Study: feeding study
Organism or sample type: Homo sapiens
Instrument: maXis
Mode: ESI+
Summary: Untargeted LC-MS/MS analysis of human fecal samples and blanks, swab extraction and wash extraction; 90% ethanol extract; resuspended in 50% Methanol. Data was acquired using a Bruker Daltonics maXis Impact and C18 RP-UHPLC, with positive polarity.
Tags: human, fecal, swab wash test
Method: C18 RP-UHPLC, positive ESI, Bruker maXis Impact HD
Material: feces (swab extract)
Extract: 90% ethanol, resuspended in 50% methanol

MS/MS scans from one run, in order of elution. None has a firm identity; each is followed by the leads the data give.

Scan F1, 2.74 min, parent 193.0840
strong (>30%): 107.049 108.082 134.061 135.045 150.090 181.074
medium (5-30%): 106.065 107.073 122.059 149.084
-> Unassigned.

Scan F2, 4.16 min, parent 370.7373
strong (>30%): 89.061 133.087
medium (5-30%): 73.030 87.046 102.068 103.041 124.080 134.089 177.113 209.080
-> Low-mass fragments fit 89.061 C4H9O2+, 87.046 C4H7O2+. Commonly read as 89.061 (polyethylene glycol unit), though other structures fit.

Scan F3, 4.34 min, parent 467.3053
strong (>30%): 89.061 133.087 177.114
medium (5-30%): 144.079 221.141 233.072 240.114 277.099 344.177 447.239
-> Low-mass fragments fit 89.061 C4H9O2+. Commonly read as 89.061 (polyethylene glycol unit), though other structures fit.

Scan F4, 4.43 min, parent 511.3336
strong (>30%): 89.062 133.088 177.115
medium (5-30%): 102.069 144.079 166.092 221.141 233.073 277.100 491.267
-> Low-mass fragments fit 89.062 C4H9O2+. Commonly read as 89.062 (polyethylene glycol unit), though other structures fit.

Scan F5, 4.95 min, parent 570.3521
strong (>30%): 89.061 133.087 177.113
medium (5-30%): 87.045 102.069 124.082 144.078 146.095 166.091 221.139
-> Low-mass fragments fit 89.061 C4H9O2+, 87.045 C4H7O2+. Commonly read as 89.061 (polyethylene glycol unit), though other structures fit.

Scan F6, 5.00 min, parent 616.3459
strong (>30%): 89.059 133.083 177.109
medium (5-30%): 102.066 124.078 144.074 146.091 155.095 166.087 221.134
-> Low-mass fragments fit 89.059 C4H9O2+. Commonly read as 89.059 (polyethylene glycol unit), though other structures fit.

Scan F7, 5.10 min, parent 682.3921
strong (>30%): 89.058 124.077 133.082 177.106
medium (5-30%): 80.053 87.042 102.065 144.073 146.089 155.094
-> Low-mass fragments fit 124.077 C7H10NO+, 102.065 C3H8N3O+.

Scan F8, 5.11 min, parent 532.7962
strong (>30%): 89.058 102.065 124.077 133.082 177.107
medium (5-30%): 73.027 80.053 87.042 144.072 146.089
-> Low-mass fragments fit 102.065 C3H8N3O+, 73.027 C3H5O2+.

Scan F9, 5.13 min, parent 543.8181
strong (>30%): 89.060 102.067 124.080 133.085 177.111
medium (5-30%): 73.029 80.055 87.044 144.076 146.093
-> Low-mass fragments fit 144.076 C5H10N3O2+, 89.060 C4H9O2+, 87.044 C4H7O2+, 73.029 C3H5O2+. Commonly read as 89.060 (polyethylene glycol unit), though other structures fit.

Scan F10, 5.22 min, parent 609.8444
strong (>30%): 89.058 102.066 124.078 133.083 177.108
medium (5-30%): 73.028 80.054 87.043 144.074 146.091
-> Low-mass fragments fit 89.058 C4H9O2+, 87.043 C4H7O2+, 73.028 C3H5O2+. Commonly read as 89.058 (polyethylene glycol unit), though other structures fit.

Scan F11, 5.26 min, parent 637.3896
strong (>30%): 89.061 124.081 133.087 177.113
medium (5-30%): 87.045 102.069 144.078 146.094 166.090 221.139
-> Low-mass fragments fit 89.061 C4H9O2+, 87.045 C4H7O2+. Commonly read as 89.061 (polyethylene glycol unit), though other structures fit.

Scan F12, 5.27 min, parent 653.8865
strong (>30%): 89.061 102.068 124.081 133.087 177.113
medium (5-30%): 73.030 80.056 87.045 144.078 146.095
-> Low-mass fragments fit 89.061 C4H9O2+, 87.045 C4H7O2+, 73.030 C3H5O2+. Commonly read as 89.061 (polyethylene glycol unit), though other structures fit.

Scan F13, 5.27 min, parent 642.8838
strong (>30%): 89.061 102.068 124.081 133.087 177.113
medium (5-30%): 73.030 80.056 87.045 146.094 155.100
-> Low-mass fragments fit 89.061 C4H9O2+, 87.045 C4H7O2+, 73.030 C3H5O2+. Commonly read as 89.061 (polyethylene glycol unit), though other structures fit.

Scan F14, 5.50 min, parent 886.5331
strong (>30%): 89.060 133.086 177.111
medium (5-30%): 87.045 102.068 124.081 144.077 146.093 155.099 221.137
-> Low-mass fragments fit 89.060 C4H9O2+, 87.045 C4H7O2+. Commonly read as 89.060 (polyethylene glycol unit), though other structures fit.

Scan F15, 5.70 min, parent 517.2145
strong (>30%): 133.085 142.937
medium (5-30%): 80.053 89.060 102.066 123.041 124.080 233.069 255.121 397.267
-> Low-mass fragments fit 89.060 C4H9O2+. Commonly read as 89.060 (polyethylene glycol unit), though other structures fit.
